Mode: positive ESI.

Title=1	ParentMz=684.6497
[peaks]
> 668.642/23
> 667.655/33
> 666.664/48
> 666.638/100 C42H84NO4+ (loss of H2O)
> 385.394/47
> 300.284/52
> 283.285/25
> 282.278/59 C18H36NO+
> 267.155/20
> 264.271/23 C18H34N+
$$$$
Likely the lipid Cer 42:0;O4 (C42H85NO5, [M+H]+). It comes off at 6.1 min. Energy setting: 20.

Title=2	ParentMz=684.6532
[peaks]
> 684.657/41 C42H86NO5+ (precursor)
> 668.661/15
> 667.643/57
> 666.639/100 C42H84NO4+ (loss of H2O)
> 666.605/15
> 648.623/14
> 630.629/13
> 300.291/27 C18H38NO2+
> 282.280/96 C18H36NO+
> 264.259/16
$$$$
Likely the lipid Cer 42:0;O4 (C42H85NO5, [M+H]+). It comes off at 6.1 min. Energy setting: 20.

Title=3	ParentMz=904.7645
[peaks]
> 870.725/23 C54H96NO7+ (loss of CH6O)
> 869.737/28
> 614.513/16 C39H68NO4+
> 613.473/57
> 590.486/17
> 589.487/64 C37H65O5+
> 576.498/45 C36H66NO4+
> 575.509/100
> 531.403/21 C33H55O5+
> 277.231/17
$$$$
Ion formula probably C55H102NO8+. A better scan would help confirm this. It comes off at 6.2 min. Energy setting: 20.

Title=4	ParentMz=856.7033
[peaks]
> 398.387/43
> 397.386/100 C29H49+
> 371.259/6 C24H35O3+
> 297.259/8 C22H33+
> 243.214/5
> 217.190/4
> 215.182/4
> 201.164/4 C15H21+
> 161.134/13 C12H17+
> 147.118/9 C11H15+
$$$$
Ion C53H94NO7+, likely [M+NH4]+ of C53H90O7; structure open. Class: Steroids and steroid derivatives. It comes off at 6.2 min. Energy setting: 20.
Ranked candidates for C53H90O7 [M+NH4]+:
  CCCCCC=CCC=CCCCCCCCC(=O)OCC1OC(OC2CCC3(C)C(=CCC4C3CCC3(C)C(C(C)CCC(CC)C(C)C)CCC43)C2)C(O)C(O)C1O 0.30
  CCCCCC=CCC=CCCCCCCCC(=O)OC1C(O)C(CO)OC(OC2CCC3(C)C(=CCC4C3CCC3(C)C(C(C)CCC(CC)C(C)C)CCC43)C2)C1O 0.06
  CCCCCCC=CCC=CCCCCCCCC(=O)OCC1OC(OC2CCC3(C)C(=CCC4C3CCC3(C)C(C(C)CCC(C)C(C)C)CCC43)C2)C(O)C(O)C1O 0.03
  none of these 0.61

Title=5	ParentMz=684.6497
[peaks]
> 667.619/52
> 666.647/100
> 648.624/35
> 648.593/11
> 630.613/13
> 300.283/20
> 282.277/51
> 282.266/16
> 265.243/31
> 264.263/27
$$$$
Ion formula probably C42H86NO5+. It comes off at 6.1 min. Energy setting: 20.

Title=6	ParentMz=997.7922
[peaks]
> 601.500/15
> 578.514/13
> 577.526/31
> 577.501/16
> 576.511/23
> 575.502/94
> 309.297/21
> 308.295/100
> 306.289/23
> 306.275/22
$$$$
Ion formula probably C57H108N2O9P+. The selected precursor is its M+2 isotope peak. It comes off at 6.2 min. Energy setting: 20.

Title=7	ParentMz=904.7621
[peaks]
> 870.768/25
> 869.738/35
> 852.689/24
> 614.506/47
> 614.458/32 C34H64NO8+
> 613.471/38 C35H65O8+
> 575.510/100
> 575.480/29
> 531.411/28
> 277.221/26
$$$$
Ion formula probably C55H102NO8+. A better scan would help confirm this. It comes off at 6.3 min. Energy setting: 20.

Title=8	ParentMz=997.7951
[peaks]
> 578.534/17
> 578.508/18
> 577.527/59
> 577.498/16
> 576.510/28 C33H71NO4P+
> 575.513/78
> 575.478/29
> 309.301/34
> 308.296/100 C20H38NO+
> 306.281/57 C20H36NO+
$$$$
Ion formula probably C57H110N2O9P+. Another ion of the same compound would help confirm this. It comes off at 6.2 min. Energy setting: 20.

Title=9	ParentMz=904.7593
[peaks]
> 869.747/20
> 614.491/18
> 613.472/24 C35H65O8+
> 590.491/21
> 589.503/16 C34H69O7+
> 589.470/14 C33H65O8+
> 576.516/17 C33H70NO6+
> 575.508/100 C37H67O4+
> 539.449/17
> 277.226/20
$$$$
Ion formula probably C55H102NO8+. It comes off at 6.2 min. Energy setting: 20.

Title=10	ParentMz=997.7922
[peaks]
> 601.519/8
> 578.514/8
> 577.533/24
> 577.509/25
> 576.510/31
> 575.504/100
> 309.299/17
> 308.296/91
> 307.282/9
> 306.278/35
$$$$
Ion formula probably C57H108N2O9P+. The selected precursor is its M+2 isotope peak. It comes off at 6.2 min. Energy setting: 20.

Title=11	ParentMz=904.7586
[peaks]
> 870.709/26
> 869.726/33 C55H97O7+ (loss of H2O + NH3)
> 614.477/16
> 613.495/21
> 613.468/17 C35H65O8+
> 589.497/38
> 576.507/49
> 575.505/100 C37H67O4+
> 313.269/16
> 186.206/15
$$$$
Ion formula C55H102NO8+; adduct and structure open. Class: Glycerolipids. A better scan would help confirm this. It comes off at 6.2 min. Energy setting: 20.

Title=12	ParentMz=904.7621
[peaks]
> 869.732/73
> 631.491/56 C39H67O6+
> 614.482/66
> 613.483/67
> 607.471/56
> 589.479/53 C37H65O5+
> 576.487/73 C32H66NO7+
> 575.508/100 C37H67O4+
> 575.478/71
> 277.217/78 C18H29O2+
$$$$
Ion formula probably C55H102NO8+. A better scan would help confirm this. It comes off at 6.2 min. Energy setting: 20.

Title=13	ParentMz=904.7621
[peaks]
> 869.744/39
> 869.689/68
> 615.491/35
> 613.479/77
> 589.486/61 C37H65O5+
> 576.496/46
> 575.506/100 C37H67O4+
> 531.402/34 C33H55O5+
> 295.207/33 C21H27O+
> 277.209/55
$$$$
Ion formula probably C55H102NO8+. A better scan would help confirm this. It comes off at 6.3 min. Energy setting: 20.

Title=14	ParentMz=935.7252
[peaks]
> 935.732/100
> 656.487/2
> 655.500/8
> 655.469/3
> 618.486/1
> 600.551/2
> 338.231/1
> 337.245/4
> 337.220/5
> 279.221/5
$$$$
Ion formula probably C57H100NaO8+. Another ion of the same compound would help confirm this. It comes off at 6.2 min. Energy setting: 20.

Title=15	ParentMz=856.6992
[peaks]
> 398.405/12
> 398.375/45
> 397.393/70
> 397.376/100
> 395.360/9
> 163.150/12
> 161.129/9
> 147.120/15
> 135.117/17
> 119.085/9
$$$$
Ion formula probably C53H94NO7+. Some main peaks are unassigned, so the spectrum may be mixed. It comes off at 6.2 min. Energy setting: 20.

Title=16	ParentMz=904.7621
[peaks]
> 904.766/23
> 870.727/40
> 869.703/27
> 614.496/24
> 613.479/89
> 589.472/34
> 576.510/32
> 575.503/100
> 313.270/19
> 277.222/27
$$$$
Ion formula probably C55H102NO8+. It comes off at 6.2 min. Energy setting: 20.

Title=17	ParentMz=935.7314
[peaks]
> 935.727/100 C57H100NaO8+ (precursor)
> 768.540/1
> 656.626/1
> 656.494/6
> 655.504/9
> 621.541/1
> 599.527/2 C36H71O6+
> 533.462/1
> 338.250/2
> 337.235/15
$$$$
Ion formula probably C57H100NaO8+. It comes off at 6.1 min. Energy setting: 20.

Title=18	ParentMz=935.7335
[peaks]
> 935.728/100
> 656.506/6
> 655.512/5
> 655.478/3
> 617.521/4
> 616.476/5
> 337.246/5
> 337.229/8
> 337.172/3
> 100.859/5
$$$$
Ion formula probably C57H100NaO8+. Another ion of the same compound would help confirm this. It comes off at 6.1 min. Energy setting: 20.

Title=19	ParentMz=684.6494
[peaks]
> 684.643/35 C42H86NO5+ (precursor)
> 667.654/55
> 666.638/100 C42H84NO4+ (loss of H2O)
> 648.628/19 C42H82NO3+ (loss of 2 H2O)
> 300.290/33 C18H38NO2+
> 283.284/17
> 282.280/66 C18H36NO+
> 282.265/33
> 265.270/23
> 264.267/46 C18H34N+
$$$$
Ion C42H86NO5+, likely [M+H]+ of C42H85NO5; structure open. A better scan would help confirm this. It comes off at 6.1 min. Energy setting: 20.

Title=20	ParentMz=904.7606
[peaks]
> 870.734/75
> 869.724/81 C55H97O7+ (loss of H2O + NH3)
> 744.647/92 C47H86NO5+
> 613.507/100
> 613.479/88
> 590.480/98 C36H64NO5+
> 575.517/74
> 575.490/84 C33H67O7+
> 507.411/87
> 277.216/85 C18H29O2+
$$$$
Ion formula probably C55H102NO8+. A better scan would help confirm this. It comes off at 6.3 min. Energy setting: 20.

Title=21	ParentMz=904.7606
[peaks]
> 904.761/29 C55H102NO8+ (precursor)
> 870.723/49 C54H96NO7+ (loss of CH6O)
> 869.755/23
> 869.712/32
> 613.489/66
> 589.495/25
> 576.492/28
> 575.508/100 C37H67O4+
> 531.409/21
> 507.406/27 C31H55O5+
$$$$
Ion formula probably C55H102NO8+. It comes off at 6.3 min. Energy setting: 20.

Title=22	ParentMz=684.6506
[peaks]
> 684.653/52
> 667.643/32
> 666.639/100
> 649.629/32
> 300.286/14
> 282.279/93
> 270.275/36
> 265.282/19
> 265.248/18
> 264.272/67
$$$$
Likely the lipid Cer 42:0;O4 (C42H85NO5, [M+H]+). It comes off at 6.1 min. Energy setting: 20.

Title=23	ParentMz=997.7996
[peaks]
> 578.521/18
> 577.518/52
> 576.513/41 C33H71NO4P+
> 575.518/59
> 575.493/66
> 309.303/20
> 309.282/5
> 308.294/100 C20H38NO+
> 307.283/8
> 306.280/45 C20H36NO+
$$$$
Ion formula probably C57H110N2O9P+. It comes off at 6.2 min. Energy setting: 20.

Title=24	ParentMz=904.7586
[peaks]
> 870.739/17
> 869.737/19
> 614.484/38
> 613.482/29
> 613.454/13
> 589.497/17
> 576.513/25
> 576.488/27 C32H66NO7+
> 575.506/100 C37H67O4+
> 277.219/21 C18H29O2+
$$$$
Ion formula probably C55H102NO8+. It comes off at 6.2 min. Energy setting: 20.

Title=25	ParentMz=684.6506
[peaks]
> 667.662/29
> 667.632/30
> 666.657/53
> 666.634/100 C42H84NO4+ (loss of H2O)
> 648.631/25 C42H82NO3+ (loss of 2 H2O)
> 300.287/9
> 283.283/20
> 282.277/78 C18H36NO+
> 265.255/21
> 264.268/32 C18H34N+
$$$$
Likely the lipid Cer 42:0;O4 (C42H85NO5, [M+H]+). It comes off at 6.1 min. Energy setting: 20.

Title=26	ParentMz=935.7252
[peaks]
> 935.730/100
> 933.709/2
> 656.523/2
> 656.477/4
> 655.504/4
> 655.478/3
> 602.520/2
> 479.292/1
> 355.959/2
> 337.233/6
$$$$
Ion formula C57H100NaO8+; adduct and structure open. Another ion of the same compound would help confirm this. It comes off at 6.2 min. Energy setting: 20.

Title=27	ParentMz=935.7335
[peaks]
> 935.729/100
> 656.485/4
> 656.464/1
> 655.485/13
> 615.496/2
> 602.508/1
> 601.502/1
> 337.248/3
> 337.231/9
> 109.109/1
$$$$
Ion formula C57H100NaO8+; adduct and structure open. Another ion of the same compound would help confirm this. It comes off at 6.1 min. Energy setting: 20.

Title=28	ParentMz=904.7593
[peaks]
> 872.720/48
> 869.707/42
> 613.493/75
> 590.484/67
> 589.482/74 C37H65O5+
> 576.506/100
> 575.520/45 C34H71O6+
> 575.488/94 C33H67O7+
> 314.264/53
> 277.215/96 C18H29O2+
$$$$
Ion formula probably C55H102NO8+. A better scan would help confirm this. It comes off at 6.2 min. Energy setting: 20.

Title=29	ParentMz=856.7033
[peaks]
> 823.661/5
> 407.291/4
> 407.270/5 C31H35+
> 398.385/22
> 398.364/7 C24H48NO3+
> 397.384/100 C29H49+
> 287.275/6 C21H35+
> 203.176/9
> 175.145/7
> 161.135/7
$$$$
Ion C53H94NO7+, likely [M+NH4]+ of C53H90O7; structure open. A better scan would help confirm this. It comes off at 6.2 min. Energy setting: 20.
Ranked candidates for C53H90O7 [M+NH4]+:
  CCCCCC=CCC=CCCCCCCCC(=O)OCC1OC(OC2CCC3(C)C(=CCC4C3CCC3(C)C(C(C)CCC(CC)C(C)C)CCC43)C2)C(O)C(O)C1O 0.28
  CCCCCCC=CCC=CCCCCCCC(=O)OCC1OC(OC2CCC3(C)C(=CCC4C3CCC3(C)C(C(C)CCC(CC)C(C)C)CCC43)C2)C(O)C(O)C1O 0.04
  Isofucosterol 3-O-[6-O-(9-Octadecenoyl)-b-glucopyranoside], CC=C(CCC(C)C1CCC2C3CC=C4CC(OC5OC(COC(=O)CCCCCCCC=CCCCCCCCC)C(O)C(O)C5O)CCC4(C)C3CCC12C)C(C)C 0.03
  CCCCCCCCCC=CCCCCCCCC(=O)OCC1OC(OC2CCC3(C)C(=CCC4C3CCC3(C)C(C(C)C=CC(C)C(C)C)CCC43)C2)C(O)C(O)C1O 0.03
  none of these 0.62

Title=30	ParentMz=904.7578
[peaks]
> 869.728/20 C55H97O7+ (loss of H2O + NH3)
> 615.512/24
> 615.488/25
> 613.478/52
> 595.486/21
> 591.505/33
> 591.473/39
> 590.486/22
> 576.498/37 C36H66NO4+
> 575.504/100 C37H67O4+
$$$$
Ion formula probably C55H102NO8+. A better scan would help confirm this. It comes off at 6.3 min. Energy setting: 20.

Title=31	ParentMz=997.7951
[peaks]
> 980.764/8 C57H107NO9P+ (loss of NH3)
> 578.524/19
> 577.522/71
> 576.510/25
> 575.505/100
> 309.300/12
> 308.293/96 C20H38NO+
> 307.287/15
> 306.278/40 C20H36NO+
> 239.245/15
$$$$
Ion formula probably C57H110N2O9P+. Another ion of the same compound would help confirm this. It comes off at 6.2 min. Energy setting: 20.

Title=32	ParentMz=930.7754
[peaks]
> 896.740/34 C56H98NO7+ (loss of CH6O)
> 895.786/30
> 895.734/36 C57H99O7+ (loss of H2O + NH3)
> 633.512/39 C39H69O6+
> 616.497/49
> 615.513/36
> 615.492/100
> 600.502/63 C38H66NO4+
> 599.506/91 C39H67O4+
> 499.364/36 C28H51O7+
$$$$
Ion formula C57H104NO8+; adduct and structure open. It comes off at 6.2 min. Energy setting: 20.

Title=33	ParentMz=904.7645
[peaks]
> 871.712/60
> 869.716/65 C55H97O7+ (loss of H2O + NH3)
> 781.646/49
> 613.486/85
> 590.494/49 C33H68NO7+
> 589.477/81
> 576.502/53 C36H66NO4+
> 575.503/100 C37H67O4+
> 531.407/62 C33H55O5+
> 512.373/65
$$$$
Ion formula probably C55H102NO8+. A better scan would help confirm this. It comes off at 6.2 min. Energy setting: 20.

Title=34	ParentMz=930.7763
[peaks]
> 896.761/54
> 633.511/26 C39H69O6+
> 616.504/77
> 615.519/51 C36H71O7+
> 615.492/100
> 600.504/36 C38H66NO4+
> 599.515/67
> 599.482/45
> 337.273/21 C21H37O3+
> 308.780/26
$$$$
Ion formula probably C57H104NO8+. It comes off at 6.2 min. Energy setting: 20.

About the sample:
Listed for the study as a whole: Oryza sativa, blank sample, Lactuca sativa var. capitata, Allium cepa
Instrument: Waters Xevo G2 Q-Tof
This injection: organism: Hordeum vulgare; tissue: seed; cultivar: Rokujo oomugi
Data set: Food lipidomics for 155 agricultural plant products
